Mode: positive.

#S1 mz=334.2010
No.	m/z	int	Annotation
1	190.1583	3	C13H20N+
2	234.1491	1	C14H20NO2+
3	252.1594	2	C14H22NO3+ loss of C5H6O
4	272.2013	2	C18H26NO+ loss of CH2O3
5	274.1091	1
6	288.1244	2
7	298.1114	1
8	298.1649	4
9	299.1105	2
10	316.1205	2
11	316.1551	2
12	316.1911	5	C19H26NO3+ loss of H2O
13	317.1490	2
14	334.2014	100	precursor
Best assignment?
C19H28NO4+; most likely C19H27NO4 as [M+H]+. No structure assigned. RT = 4.0 min.
Candidates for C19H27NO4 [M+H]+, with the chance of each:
Drotebanol, COc1ccc2c(c1OC)C13CCN(C)C(C2)C1(O)CCC(O)C3 0.09
C=C1CC(O)C2C(OC(=O)C2N2CCCCC2)C2C(C)C(=O)CC12 0.03
none of these 0.88

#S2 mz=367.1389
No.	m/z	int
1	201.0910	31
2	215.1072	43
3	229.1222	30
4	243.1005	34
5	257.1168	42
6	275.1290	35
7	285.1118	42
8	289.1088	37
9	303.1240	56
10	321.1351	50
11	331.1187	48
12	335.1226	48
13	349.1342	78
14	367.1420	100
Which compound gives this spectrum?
Neutral losses: 2 H2O to 331.1187, CH2O2 + H2O to 303.1240. RT = 4.2 min

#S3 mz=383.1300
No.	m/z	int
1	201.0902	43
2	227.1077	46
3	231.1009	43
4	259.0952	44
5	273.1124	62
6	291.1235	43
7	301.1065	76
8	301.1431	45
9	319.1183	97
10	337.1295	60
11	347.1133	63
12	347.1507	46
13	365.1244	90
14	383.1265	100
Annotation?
Likely calcium adduct ion: CaC18H28O4Cl+. RT = 4.1 min

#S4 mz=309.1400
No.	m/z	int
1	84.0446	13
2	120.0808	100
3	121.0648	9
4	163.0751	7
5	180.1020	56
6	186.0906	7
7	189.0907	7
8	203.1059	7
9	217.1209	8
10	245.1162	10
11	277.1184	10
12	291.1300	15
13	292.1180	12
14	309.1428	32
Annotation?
Neutral losses: H2O to 291.1300. By mass alone: 120.0808 C8H10N+, 84.0446 C4H6NO+. RT = 4.1 min

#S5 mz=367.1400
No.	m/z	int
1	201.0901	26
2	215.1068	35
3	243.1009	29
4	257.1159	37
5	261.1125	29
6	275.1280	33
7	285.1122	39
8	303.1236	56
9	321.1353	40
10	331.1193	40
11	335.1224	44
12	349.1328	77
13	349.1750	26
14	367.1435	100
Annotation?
Neutral losses: 2 H2O to 331.1193, CH2O2 to 321.1353, CH2O2 + H2O to 303.1236. RT = 4.1 min

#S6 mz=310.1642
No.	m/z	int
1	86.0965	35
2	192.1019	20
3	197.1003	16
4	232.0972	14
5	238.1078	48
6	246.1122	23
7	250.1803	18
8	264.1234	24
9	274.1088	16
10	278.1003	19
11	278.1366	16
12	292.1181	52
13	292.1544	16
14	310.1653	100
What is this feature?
Likely calcium adduct ion: CaC10H28N3O5+. RT = 4.2 min

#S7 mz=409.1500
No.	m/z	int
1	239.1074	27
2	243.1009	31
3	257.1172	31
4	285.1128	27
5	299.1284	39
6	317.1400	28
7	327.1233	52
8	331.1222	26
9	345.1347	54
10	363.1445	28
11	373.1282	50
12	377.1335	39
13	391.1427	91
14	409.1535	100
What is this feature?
Neutral losses: 2 H2O to 373.1282, CH2O2 to 363.1445, CH2O2 + H2O to 345.1347. RT = 4.0 min

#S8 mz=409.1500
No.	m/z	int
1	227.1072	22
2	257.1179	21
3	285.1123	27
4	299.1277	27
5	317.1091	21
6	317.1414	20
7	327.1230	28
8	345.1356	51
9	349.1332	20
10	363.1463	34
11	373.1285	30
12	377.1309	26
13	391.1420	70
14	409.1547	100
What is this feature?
Neutral losses: 2 H2O to 373.1285. RT = 4.1 min

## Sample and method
Source given for the study: environmental samples
Acquired on: Q Exactive
This injection: material: seawater dissolved organic matter; extract: PPL solid-phase extraction, methanol elution; method: C18 reverse phase, positive ESI, Q Exactive; latitude and longitude as deposited: 34.85 N, 121.55 W
Dataset: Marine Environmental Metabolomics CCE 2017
Tags: Metabolomics, Dissolved Organic Matter, DOM, Environmental Metabolomics
